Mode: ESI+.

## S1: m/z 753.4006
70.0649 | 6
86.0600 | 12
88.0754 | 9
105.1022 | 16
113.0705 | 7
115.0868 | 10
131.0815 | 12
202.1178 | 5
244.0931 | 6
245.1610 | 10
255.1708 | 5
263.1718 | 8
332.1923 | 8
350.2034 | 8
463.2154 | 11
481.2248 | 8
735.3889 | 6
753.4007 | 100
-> Formula candidates: C35H57N6O12+ (96% of fragment height). Small ions: 131.0815 C5H11N2O2+, 115.0868 C5H11N2O+, 113.0705 C5H9N2O+, 105.1022 C4H13N2O+, 88.0754 C4H10NO+, 86.0600 C4H8NO+, 70.0649 C4H8N+. Commonly read as 70.0649 (proline immonium), though other structures fit. tR 3.4 min.

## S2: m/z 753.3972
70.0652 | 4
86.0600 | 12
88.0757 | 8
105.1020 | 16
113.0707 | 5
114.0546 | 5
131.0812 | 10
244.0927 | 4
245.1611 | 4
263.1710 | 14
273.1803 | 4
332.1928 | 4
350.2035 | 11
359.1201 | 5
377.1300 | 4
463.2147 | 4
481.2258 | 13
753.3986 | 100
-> Formula candidates: C39H57N6O7S+ (100% of fragment height). Small ions: 131.0812 C5H11N2O2+, 114.0546 C5H8NO2+, 113.0707 C5H9N2O+, 105.1020 C4H13N2O+, 88.0757 C4H10NO+, 86.0600 C4H8NO+, 70.0652 C4H8N+. Commonly read as 70.0652 (proline immonium), though other structures fit. tR 3.5 min.

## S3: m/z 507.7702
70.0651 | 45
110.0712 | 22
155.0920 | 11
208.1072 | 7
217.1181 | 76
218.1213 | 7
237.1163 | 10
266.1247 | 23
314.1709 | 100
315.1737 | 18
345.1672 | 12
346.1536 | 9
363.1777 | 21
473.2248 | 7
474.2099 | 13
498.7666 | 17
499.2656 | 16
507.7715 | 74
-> Small ions: 155.0920 C6H11N4O+, 110.0712 C5H8N3+, 70.0651 C4H8N+. Commonly read as 110.0712 (histidine immonium), 70.0651 (proline immonium), though other structures fit. tR 3.3 min.

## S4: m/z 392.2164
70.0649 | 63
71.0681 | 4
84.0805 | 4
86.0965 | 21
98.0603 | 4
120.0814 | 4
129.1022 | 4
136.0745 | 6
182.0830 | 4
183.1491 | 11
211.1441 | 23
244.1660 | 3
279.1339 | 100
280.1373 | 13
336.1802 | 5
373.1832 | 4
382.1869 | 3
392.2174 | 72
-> Tentatively Ile-Pro-Tyr, CCC(C)C(N)C(=O)N1CCCC1C(=O)NC(Cc1ccc(O)cc1)C(=O)O or a related isomer (C20H29N3O5, [M+H]+). tR 3.5 min.
Fragment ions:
  392.2174 = C20H30N3O5+ precursor
  336.1802 = C18H26NO5+ (C2H4N2 lost)
  279.1339 = C14H19N2O4+
  136.0745 = C8H10NO+
  129.1022 = C6H13N2O+
  86.0965 = C5H12N+
  70.0649 = C4H8N+
Structure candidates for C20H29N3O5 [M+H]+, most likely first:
  Ile-Pro-Tyr, CCC(C)C(N)C(=O)N1CCCC1C(=O)NC(Cc1ccc(O)cc1)C(=O)O: 29%
  Leu-Pro-Tyr, CC(C)CC(N)C(=O)N1CCCC1C(=O)NC(Cc1ccc(O)cc1)C(=O)O: 15%
  none of these: 56%

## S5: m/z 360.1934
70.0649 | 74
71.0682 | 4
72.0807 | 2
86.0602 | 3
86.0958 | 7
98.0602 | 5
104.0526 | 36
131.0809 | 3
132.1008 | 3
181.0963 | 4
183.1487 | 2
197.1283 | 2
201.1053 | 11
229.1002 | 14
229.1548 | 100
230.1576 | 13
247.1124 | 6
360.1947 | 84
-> Likely formula C16H29N3O4S ([M+H]+, ion C16H30N3O4S+). tR 3.3 min.
Fragment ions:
  360.1947 = C16H30N3O4S+ precursor
  229.1002 = C10H17N2O2S+
  201.1053 = C9H17N2OS+
  181.0963 = C9H13N2O2+
  104.0526 = C4H10NS+
  98.0602 = C5H8NO+
  86.0958 = C5H12N+
  70.0649 = C4H8N+
Structure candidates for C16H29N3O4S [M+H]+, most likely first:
  Met-Pro-Leu, CSCCC(N)C(=O)N1CCCC1C(=O)NC(CC(C)C)C(=O)O: 20%
  Met-Pro-Ile, CCC(C)C(NC(=O)C1CCCN1C(=O)C(N)CCSC)C(=O)O: 17%
  none of these: 63%

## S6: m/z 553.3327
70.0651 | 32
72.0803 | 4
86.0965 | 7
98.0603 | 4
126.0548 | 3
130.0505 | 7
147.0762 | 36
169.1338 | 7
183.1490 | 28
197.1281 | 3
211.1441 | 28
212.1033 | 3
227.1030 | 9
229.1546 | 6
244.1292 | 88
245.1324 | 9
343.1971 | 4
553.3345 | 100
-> Tentatively CC(C)CC(N)C(=O)N1CCCC1C(=O)NC(C(=O)N1CCCC1C(=O)NC(CCC(N)=O)C(=O)O)C(C)C or a related isomer (C26H44N6O7, [M+H]+). tR 3.5 min.
Fragment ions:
  553.3345 = C26H45N6O7+ precursor
  343.1971 = C15H27N4O5+
  244.1292 = C10H18N3O4+
  169.1338 = C9H17N2O+
  147.0762 = C5H11N2O3+
  130.0505 = C5H8NO3+
  98.0603 = C5H8NO+
  86.0965 = C5H12N+
  72.0803 = C4H10N+
  70.0651 = C4H8N+
Structure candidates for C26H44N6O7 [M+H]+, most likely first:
  CC(C)CC(N)C(=O)N1CCCC1C(=O)NC(C(=O)N1CCCC1C(=O)NC(CCC(N)=O)C(=O)O)C(C)C: 54%
  none of these: 46%

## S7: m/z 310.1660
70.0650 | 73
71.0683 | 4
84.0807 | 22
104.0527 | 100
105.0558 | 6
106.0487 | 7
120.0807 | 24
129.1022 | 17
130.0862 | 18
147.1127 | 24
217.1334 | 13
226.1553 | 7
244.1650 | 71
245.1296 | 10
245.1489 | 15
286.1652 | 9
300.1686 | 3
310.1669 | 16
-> Small ions: 130.0862 C6H12NO2+, 129.1022 C6H13N2O+, 84.0807 C5H10N+, 70.0650 C4H8N+. Commonly read as 84.0807 (lysine or pipecolate immonium), 70.0650 (proline immonium), though other structures fit. tR 3.4 min.

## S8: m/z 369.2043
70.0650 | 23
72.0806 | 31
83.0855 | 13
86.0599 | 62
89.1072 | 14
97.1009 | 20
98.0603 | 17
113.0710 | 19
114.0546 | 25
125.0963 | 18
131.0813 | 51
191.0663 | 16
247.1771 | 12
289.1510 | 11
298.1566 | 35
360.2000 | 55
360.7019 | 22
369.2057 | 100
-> Small ions: 131.0813 C5H11N2O2+, 125.0963 C8H13O+, 114.0546 C5H8NO2+, 113.0710 C5H9N2O+, 98.0603 C5H8NO+, 97.1009 C7H13+, 89.1072 C4H13N2+, 86.0599 C4H8NO+, 83.0855 C6H11+, 72.0806 C4H10N+, 70.0650 C4H8N+. Commonly read as 70.0650 (proline immonium), though other structures fit. tR 3.3 min.

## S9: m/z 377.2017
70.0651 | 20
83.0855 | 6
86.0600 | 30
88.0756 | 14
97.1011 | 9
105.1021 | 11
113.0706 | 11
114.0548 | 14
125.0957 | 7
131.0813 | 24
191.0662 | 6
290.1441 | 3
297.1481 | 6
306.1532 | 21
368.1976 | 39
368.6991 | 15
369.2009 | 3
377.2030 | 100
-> Small ions: 131.0813 C5H11N2O2+, 125.0957 C8H13O+, 114.0548 C5H8NO2+, 113.0706 C5H9N2O+, 105.1021 C4H13N2O+, 97.1011 C7H13+, 88.0756 C4H10NO+, 86.0600 C4H8NO+, 83.0855 C6H11+, 70.0651 C4H8N+. Commonly read as 70.0651 (proline immonium), though other structures fit. tR 3.5 min.

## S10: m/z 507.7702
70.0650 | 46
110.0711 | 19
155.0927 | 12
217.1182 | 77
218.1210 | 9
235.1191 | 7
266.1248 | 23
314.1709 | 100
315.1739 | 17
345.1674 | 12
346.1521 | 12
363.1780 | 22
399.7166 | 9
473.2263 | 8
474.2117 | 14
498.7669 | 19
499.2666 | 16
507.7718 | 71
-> Small ions: 155.0927 C6H11N4O+, 110.0711 C5H8N3+, 70.0650 C4H8N+. Commonly read as 110.0711 (histidine immonium), 70.0650 (proline immonium), though other structures fit. tR 3.3 min.

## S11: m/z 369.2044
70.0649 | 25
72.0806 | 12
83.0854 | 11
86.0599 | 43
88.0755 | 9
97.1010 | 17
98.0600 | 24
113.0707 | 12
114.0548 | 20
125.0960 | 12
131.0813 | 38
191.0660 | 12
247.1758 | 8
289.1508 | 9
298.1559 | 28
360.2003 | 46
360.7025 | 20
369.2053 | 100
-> Small ions: 131.0813 C5H11N2O2+, 125.0960 C8H13O+, 114.0548 C5H8NO2+, 113.0707 C5H9N2O+, 98.0600 C5H8NO+, 97.1010 C7H13+, 88.0755 C4H10NO+, 86.0599 C4H8NO+, 83.0854 C6H11+, 72.0806 C4H10N+, 70.0649 C4H8N+. Commonly read as 70.0649 (proline immonium), though other structures fit. tR 3.5 min.

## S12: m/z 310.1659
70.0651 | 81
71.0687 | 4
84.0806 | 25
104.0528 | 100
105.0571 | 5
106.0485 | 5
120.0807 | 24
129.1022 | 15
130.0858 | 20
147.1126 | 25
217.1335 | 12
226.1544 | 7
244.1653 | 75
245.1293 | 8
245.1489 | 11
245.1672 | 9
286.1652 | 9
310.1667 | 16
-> Small ions: 130.0858 C6H12NO2+, 129.1022 C6H13N2O+, 84.0806 C5H10N+, 70.0651 C4H8N+. Commonly read as 84.0806 (lysine or pipecolate immonium), 70.0651 (proline immonium), though other structures fit. tR 3.4 min.

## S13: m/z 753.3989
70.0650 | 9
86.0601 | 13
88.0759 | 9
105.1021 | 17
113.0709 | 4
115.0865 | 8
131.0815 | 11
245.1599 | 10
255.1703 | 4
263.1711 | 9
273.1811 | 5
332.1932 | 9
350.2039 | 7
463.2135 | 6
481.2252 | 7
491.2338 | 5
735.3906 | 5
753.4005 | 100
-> Mass differences fit H2O to 735.3906. Small ions: 131.0815 C5H11N2O2+, 115.0865 C5H11N2O+, 113.0709 C5H9N2O+, 105.1021 C4H13N2O+, 88.0759 C4H10NO+, 86.0601 C4H8NO+, 70.0650 C4H8N+. Commonly read as 70.0650 (proline immonium), though other structures fit. tR 3.3 min.

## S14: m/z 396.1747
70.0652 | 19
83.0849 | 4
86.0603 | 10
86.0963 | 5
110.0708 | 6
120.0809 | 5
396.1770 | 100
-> Formula candidates: C18H26N3O7+ (87% of fragment height). The first would be C18H25N3O7 as [M+H]+. Assuming C18H26N3O7+: assigned ions: 110.0708 C5H8N3+, 86.0963 C5H12N+, 86.0603 C4H8NO+, 83.0849 C6H11+, 70.0652 C4H8N+. tR 3.5 min.

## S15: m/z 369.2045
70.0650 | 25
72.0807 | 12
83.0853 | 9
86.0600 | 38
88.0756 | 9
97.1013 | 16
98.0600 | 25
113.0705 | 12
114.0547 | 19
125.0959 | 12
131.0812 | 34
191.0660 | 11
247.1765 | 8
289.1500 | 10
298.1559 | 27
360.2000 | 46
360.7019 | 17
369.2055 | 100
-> Small ions: 131.0812 C5H11N2O2+, 125.0959 C8H13O+, 114.0547 C5H8NO2+, 113.0705 C5H9N2O+, 98.0600 C5H8NO+, 97.1013 C7H13+, 88.0756 C4H10NO+, 86.0600 C4H8NO+, 83.0853 C6H11+, 72.0807 C4H10N+, 70.0650 C4H8N+. Commonly read as 70.0650 (proline immonium), though other structures fit. tR 3.5 min.

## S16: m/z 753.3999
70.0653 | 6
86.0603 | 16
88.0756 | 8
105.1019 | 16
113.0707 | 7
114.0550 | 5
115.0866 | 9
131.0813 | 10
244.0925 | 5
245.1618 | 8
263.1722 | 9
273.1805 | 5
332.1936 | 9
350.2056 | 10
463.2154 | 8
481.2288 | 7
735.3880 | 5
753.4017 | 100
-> Formula candidates: C35H57N6O12+ (96% of fragment height). Small ions: 131.0813 C5H11N2O2+, 115.0866 C5H11N2O+, 114.0550 C5H8NO2+, 113.0707 C5H9N2O+, 105.1019 C4H13N2O+, 88.0756 C4H10NO+, 86.0603 C4H8NO+, 70.0653 C4H8N+. Commonly read as 70.0653 (proline immonium), though other structures fit. tR 3.4 min.

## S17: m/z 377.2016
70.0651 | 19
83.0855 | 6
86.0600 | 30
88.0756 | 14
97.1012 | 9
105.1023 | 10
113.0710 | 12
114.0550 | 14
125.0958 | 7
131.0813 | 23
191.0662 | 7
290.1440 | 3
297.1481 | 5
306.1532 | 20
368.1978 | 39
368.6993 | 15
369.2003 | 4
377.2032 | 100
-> Small ions: 131.0813 C5H11N2O2+, 125.0958 C8H13O+, 114.0550 C5H8NO2+, 113.0710 C5H9N2O+, 105.1023 C4H13N2O+, 97.1012 C7H13+, 88.0756 C4H10NO+, 86.0600 C4H8NO+, 83.0855 C6H11+, 70.0651 C4H8N+. Commonly read as 70.0651 (proline immonium), though other structures fit. tR 3.5 min.

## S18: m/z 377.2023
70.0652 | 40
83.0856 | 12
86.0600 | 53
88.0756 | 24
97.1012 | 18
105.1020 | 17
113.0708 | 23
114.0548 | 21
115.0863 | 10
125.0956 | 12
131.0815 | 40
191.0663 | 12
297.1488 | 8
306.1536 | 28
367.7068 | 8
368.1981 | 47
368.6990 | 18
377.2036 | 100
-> Small ions: 131.0815 C5H11N2O2+, 125.0956 C8H13O+, 115.0863 C5H11N2O+, 114.0548 C5H8NO2+, 113.0708 C5H9N2O+, 105.1020 C4H13N2O+, 97.1012 C7H13+, 88.0756 C4H10NO+, 86.0600 C4H8NO+, 83.0856 C6H11+, 70.0652 C4H8N+. Commonly read as 70.0652 (proline immonium), though other structures fit. tR 3.3 min.

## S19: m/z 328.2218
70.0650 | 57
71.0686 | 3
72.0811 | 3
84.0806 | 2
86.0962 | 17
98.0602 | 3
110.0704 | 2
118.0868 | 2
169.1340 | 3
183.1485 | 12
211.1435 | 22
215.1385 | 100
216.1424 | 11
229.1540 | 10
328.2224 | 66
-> Tentatively CCC(C)C(NC(=O)C1CCCN1C(=O)C(N)C(C)C)C(=O)O or a related isomer (C16H29N3O4, [M+H]+). tR 3.4 min.
Fragment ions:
  328.2224 = C16H30N3O4+ precursor
  215.1385 = C10H19N2O3+
  86.0962 = C5H12N+
  70.0650 = C4H8N+
Structure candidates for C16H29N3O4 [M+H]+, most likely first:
  Ile-Pro-Val, CCC(C)C(N)C(=O)N1CCCC1C(=O)NC(C(=O)O)C(C)C: 28%
  Leu-Pro-Val, CC(C)CC(N)C(=O)N1CCCC1C(=O)NC(C(=O)O)C(C)C: 10%
  CCC(C)C(NC(=O)C1CCCN1C(=O)C(N)C(C)C)C(=O)O: 3%
  none of these: 59%

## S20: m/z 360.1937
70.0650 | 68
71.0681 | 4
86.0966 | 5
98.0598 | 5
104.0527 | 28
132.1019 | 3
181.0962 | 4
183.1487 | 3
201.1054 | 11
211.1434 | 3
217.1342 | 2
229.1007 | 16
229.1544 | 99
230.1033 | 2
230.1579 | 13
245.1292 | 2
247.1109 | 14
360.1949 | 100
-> Likely formula C16H29N3O4S ([M+H]+, ion C16H30N3O4S+). tR 3.5 min.
Fragment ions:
  360.1949 = C16H30N3O4S+ precursor
  247.1109 = C10H19N2O3S+
  229.1007 = C10H17N2O2S+
  201.1054 = C9H17N2OS+
  104.0527 = C4H10NS+
  98.0598 = C5H8NO+
  86.0966 = C5H12N+
  70.0650 = C4H8N+
Structure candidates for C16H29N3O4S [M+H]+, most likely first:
  Met-Pro-Ile, CCC(C)C(NC(=O)C1CCCN1C(=O)C(N)CCSC)C(=O)O: 19%
  Met-Pro-Leu, CSCCC(N)C(=O)N1CCCC1C(=O)NC(CC(C)C)C(=O)O: 8%
  Met-Ile-Pro, CCC(C)C(NC(=O)C(N)CCSC)C(=O)N1CCCC1C(=O)O: 7%
  Met-Leu-Pro, CSCCC(N)C(=O)NC(CC(C)C)C(=O)N1CCCC1C(=O)O: 3%
  none of these: 63%

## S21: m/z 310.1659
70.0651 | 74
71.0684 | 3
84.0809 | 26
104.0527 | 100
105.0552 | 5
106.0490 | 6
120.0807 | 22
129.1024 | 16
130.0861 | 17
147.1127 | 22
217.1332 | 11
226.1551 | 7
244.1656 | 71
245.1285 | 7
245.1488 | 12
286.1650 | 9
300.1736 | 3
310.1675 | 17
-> Small ions: 147.1127 C6H15N2O2+, 130.0861 C6H12NO2+, 129.1024 C6H13N2O+, 84.0809 C5H10N+, 70.0651 C4H8N+. Commonly read as 84.0809 (lysine or pipecolate immonium), 70.0651 (proline immonium), though other structures fit. tR 3.4 min.

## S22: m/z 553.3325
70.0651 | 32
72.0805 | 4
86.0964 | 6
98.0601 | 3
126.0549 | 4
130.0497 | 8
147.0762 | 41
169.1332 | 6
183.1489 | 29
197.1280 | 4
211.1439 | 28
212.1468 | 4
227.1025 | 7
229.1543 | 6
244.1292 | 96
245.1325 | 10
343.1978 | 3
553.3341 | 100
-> Tentatively CC(C)CC(N)C(=O)N1CCCC1C(=O)NC(C(=O)N1CCCC1C(=O)NC(CCC(N)=O)C(=O)O)C(C)C or a related isomer (C26H44N6O7, [M+H]+). tR 3.5 min.
Fragment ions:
  553.3341 = C26H45N6O7+ precursor
  244.1292 = C10H18N3O4+
  227.1025 = C10H15N2O4+
  169.1332 = C9H17N2O+
  147.0762 = C5H11N2O3+
  130.0497 = C5H8NO3+
  86.0964 = C5H12N+
  72.0805 = C4H10N+
  70.0651 = C4H8N+
Structure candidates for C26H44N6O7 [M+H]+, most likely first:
  CC(C)CC(N)C(=O)N1CCCC1C(=O)NC(C(=O)N1CCCC1C(=O)NC(CCC(N)=O)C(=O)O)C(C)C: 54%
  none of these: 46%

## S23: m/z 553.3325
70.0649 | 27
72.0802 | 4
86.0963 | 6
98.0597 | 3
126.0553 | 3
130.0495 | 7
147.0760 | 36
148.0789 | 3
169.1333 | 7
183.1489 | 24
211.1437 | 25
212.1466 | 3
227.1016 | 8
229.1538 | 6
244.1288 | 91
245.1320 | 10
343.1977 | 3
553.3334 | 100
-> Tentatively CC(C)CC(N)C(=O)N1CCCC1C(=O)NC(C(=O)N1CCCC1C(=O)NC(CCC(N)=O)C(=O)O)C(C)C or a related isomer (C26H44N6O7, [M+H]+). tR 3.5 min.
Fragment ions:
  553.3334 = C26H45N6O7+ precursor
  244.1288 = C10H18N3O4+
  227.1016 = C10H15N2O4+
  169.1333 = C9H17N2O+
  147.0760 = C5H11N2O3+
  130.0495 = C5H8NO3+
  86.0963 = C5H12N+
  72.0802 = C4H10N+
  70.0649 = C4H8N+
Structure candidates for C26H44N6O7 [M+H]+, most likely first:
  CC(C)CC(N)C(=O)N1CCCC1C(=O)NC(C(=O)N1CCCC1C(=O)NC(CCC(N)=O)C(=O)O)C(C)C: 54%
  none of these: 46%

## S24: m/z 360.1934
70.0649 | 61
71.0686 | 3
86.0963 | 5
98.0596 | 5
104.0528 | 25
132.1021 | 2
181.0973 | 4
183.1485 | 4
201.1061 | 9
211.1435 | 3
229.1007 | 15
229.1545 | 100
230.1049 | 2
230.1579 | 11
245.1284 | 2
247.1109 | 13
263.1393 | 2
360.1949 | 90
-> Likely formula C16H29N3O4S ([M+H]+, ion C16H30N3O4S+). tR 3.5 min.
Fragment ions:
  360.1949 = C16H30N3O4S+ precursor
  247.1109 = C10H19N2O3S+
  229.1007 = C10H17N2O2S+
  201.1061 = C9H17N2OS+
  104.0528 = C4H10NS+
  98.0596 = C5H8NO+
  86.0963 = C5H12N+
  70.0649 = C4H8N+
Structure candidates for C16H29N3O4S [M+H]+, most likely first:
  Met-Pro-Ile, CCC(C)C(NC(=O)C1CCCN1C(=O)C(N)CCSC)C(=O)O: 19%
  Met-Pro-Leu, CSCCC(N)C(=O)N1CCCC1C(=O)NC(CC(C)C)C(=O)O: 8%
  Met-Ile-Pro, CCC(C)C(NC(=O)C(N)CCSC)C(=O)N1CCCC1C(=O)O: 7%
  Met-Leu-Pro, CSCCC(N)C(=O)NC(CC(C)C)C(=O)N1CCCC1C(=O)O: 3%
  none of these: 63%

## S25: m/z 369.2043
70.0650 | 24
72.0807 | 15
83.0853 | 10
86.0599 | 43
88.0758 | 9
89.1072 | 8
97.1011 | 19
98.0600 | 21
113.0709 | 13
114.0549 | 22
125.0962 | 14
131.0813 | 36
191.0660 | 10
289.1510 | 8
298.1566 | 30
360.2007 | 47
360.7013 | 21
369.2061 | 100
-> Small ions: 131.0813 C5H11N2O2+, 125.0962 C8H13O+, 114.0549 C5H8NO2+, 113.0709 C5H9N2O+, 98.0600 C5H8NO+, 97.1011 C7H13+, 89.1072 C4H13N2+, 88.0758 C4H10NO+, 86.0599 C4H8NO+, 83.0853 C6H11+, 72.0807 C4H10N+, 70.0650 C4H8N+. Commonly read as 70.0650 (proline immonium), though other structures fit. tR 3.5 min.

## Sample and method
Organism: Burkholderia
Acquired on: impact
Preparation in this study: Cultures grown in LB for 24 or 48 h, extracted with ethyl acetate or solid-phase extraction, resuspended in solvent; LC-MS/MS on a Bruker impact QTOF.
Time: 24 h
Medium: LB
Strain: Burkholderia multivorans CF-2
Extract: solid-phase extraction
Project: Burkholderia trimethoprim LB
Tags: Burkholderia, Trimethoprim
Accession: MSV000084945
